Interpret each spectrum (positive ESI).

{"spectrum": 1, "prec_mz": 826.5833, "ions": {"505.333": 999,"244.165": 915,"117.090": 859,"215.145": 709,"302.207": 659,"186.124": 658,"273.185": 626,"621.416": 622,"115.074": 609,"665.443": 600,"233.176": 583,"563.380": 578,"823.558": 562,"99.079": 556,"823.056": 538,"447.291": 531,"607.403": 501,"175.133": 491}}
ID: Formula: undetermined. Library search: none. Retention time: 504 s.

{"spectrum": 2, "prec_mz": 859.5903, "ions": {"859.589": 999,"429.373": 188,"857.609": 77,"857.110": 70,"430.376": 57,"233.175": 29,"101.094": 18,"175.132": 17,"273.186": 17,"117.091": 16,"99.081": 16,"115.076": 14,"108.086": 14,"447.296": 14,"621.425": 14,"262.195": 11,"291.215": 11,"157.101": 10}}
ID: Small ions: 157.101 C12H13+, 117.091 C6H13O2+, 99.081 C6H11O+. Formula: undetermined. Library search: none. Retention time: 503 s.

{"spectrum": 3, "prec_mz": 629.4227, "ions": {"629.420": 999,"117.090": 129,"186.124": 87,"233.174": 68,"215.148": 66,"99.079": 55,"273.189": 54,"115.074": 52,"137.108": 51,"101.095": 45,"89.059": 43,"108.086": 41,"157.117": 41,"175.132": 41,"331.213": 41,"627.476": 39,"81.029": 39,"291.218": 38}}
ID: Ion formula probably C32H62NaO10+. This spectrum alone may not be enough to confirm it. Retention time: 508 s.

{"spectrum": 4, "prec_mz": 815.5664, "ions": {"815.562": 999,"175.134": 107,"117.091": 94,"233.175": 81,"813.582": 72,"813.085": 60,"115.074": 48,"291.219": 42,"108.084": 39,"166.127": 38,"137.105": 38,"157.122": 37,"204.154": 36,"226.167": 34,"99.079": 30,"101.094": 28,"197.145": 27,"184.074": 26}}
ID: Small ions: 157.122 C9H17O2+, 117.091 C6H13O2+. Formula: undetermined. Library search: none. Retention time: 507 s.

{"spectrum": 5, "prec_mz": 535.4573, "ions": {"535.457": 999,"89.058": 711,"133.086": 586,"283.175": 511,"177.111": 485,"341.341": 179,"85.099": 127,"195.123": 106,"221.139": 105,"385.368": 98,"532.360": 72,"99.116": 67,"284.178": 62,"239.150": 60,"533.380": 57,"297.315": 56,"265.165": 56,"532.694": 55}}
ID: Ion C30H63O7+, likely [M+H]+ of C30H62O7; structure open. Retention time: 500 s.

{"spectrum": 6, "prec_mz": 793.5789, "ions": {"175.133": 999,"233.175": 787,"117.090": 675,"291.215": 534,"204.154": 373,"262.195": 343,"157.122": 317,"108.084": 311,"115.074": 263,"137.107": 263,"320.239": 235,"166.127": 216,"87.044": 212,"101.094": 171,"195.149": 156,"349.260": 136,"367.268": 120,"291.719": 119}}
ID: Small ions: 157.122 C9H17O2+, 137.107 C8H13N2+, 87.044 C4H7O2+. Formula: undetermined. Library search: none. Retention time: 508 s.

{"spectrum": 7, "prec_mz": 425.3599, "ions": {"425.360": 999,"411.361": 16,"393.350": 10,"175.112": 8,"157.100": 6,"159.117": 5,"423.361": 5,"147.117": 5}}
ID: Ion formula probably C24H50NaO4+. Another ion of the same compound would help confirm this. Retention time: 503 s.

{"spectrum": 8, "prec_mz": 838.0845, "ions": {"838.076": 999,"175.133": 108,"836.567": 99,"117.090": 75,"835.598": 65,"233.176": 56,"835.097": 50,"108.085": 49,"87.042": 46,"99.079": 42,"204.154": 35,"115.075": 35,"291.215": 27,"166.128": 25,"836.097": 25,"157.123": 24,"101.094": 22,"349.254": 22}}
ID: Small ions: 157.123 C9H17O2+. Formula: undetermined. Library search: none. Retention time: 503 s.

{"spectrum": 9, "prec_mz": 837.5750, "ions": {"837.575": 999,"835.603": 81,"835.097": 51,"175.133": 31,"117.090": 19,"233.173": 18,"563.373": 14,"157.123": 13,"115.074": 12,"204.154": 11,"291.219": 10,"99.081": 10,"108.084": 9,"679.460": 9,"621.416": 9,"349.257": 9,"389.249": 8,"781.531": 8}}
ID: Small ions: 157.123 C9H17O2+, 99.081 C6H11O+. Formula: undetermined. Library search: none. Retention time: 505 s.

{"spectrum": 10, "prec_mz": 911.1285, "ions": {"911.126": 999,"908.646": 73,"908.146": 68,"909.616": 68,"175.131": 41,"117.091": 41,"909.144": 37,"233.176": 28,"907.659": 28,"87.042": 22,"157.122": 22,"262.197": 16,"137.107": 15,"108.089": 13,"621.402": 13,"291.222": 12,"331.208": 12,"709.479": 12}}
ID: Small ions: 137.107 C8H13N2+, 117.091 C6H13O2+. Formula: undetermined. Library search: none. Retention time: 508 s.

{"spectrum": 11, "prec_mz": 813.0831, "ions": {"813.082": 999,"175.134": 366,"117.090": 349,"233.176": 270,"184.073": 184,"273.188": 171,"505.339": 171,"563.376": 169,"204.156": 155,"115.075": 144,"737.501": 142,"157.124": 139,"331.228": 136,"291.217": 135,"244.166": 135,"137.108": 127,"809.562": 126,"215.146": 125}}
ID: Small ions: 137.108 C8H13N2+, 115.075 C6H11O2+. Formula: undetermined. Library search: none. Retention time: 509 s.

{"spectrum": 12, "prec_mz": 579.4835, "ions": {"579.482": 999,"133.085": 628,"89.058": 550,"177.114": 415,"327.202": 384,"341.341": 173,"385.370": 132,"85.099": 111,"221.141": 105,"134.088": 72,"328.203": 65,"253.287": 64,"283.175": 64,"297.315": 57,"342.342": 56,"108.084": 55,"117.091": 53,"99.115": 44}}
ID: Tentatively CCCCCCCCCCCCCCCCCCOCCOCCOCCOCCOCCOCCOCCO or a related isomer (C32H66O8, [M+H]+). Retention time: 498 s.

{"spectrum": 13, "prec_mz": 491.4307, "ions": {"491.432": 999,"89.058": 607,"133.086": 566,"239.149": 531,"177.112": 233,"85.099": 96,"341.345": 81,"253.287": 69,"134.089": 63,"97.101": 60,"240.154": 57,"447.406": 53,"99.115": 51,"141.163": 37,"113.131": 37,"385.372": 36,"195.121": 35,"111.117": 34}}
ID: Ion C28H59O6+, likely [M+H]+ of C28H58O6; structure open. Class: Organooxygen compounds. (p = 0.99). Retention time: 501 s.
Candidates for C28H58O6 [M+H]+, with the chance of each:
- 2-[2-[2-[2-(2-octadecoxyethoxy)ethoxy]ethoxy]ethoxy]ethanol, CCCCCCCCCCCCCCCCCCOCCOCCOCCOCCOCCO (0.46)
- not listed (0.54)
Peak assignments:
- 491.432: precursor
- 239.149: C10H23O6+
- 195.121: C8H19O5+
- 141.163: C10H21+
- 113.131: C8H17+
- 111.117: C8H15+
- 97.101: C7H13+

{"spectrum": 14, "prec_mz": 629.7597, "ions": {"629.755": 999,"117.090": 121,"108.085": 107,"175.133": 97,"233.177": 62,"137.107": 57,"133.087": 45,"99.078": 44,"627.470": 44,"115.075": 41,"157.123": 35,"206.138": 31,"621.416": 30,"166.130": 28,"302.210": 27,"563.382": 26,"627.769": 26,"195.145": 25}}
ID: Small ions: 137.107 C8H13N2+, 115.075 C6H11O2+. Formula: undetermined. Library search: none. Retention time: 507 s.

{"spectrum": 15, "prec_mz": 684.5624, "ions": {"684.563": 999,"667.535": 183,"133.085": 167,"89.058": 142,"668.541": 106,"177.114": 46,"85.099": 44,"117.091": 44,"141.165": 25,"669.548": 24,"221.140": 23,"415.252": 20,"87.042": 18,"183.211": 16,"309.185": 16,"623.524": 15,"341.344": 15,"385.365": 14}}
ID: Ion C36H78NO10+, likely [M+NH4]+ of C36H74O10; structure open. A better scan would help confirm this. (p = 0.82). Retention time: 496 s.
Candidates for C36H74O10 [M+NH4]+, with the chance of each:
- CCCCCCCCCCCCCCCCCCOCCOCCOCCOCCOCCOCCOCCOCCOCCO (0.34)
- not listed (0.66)
Peak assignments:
- 684.563: precursor
- 667.535: C36H75O10+ (loss of NH3)
- 415.252: C18H39O10+
- 183.211: C13H27+
- 141.165: C10H21+
- 117.091: C6H13O2+
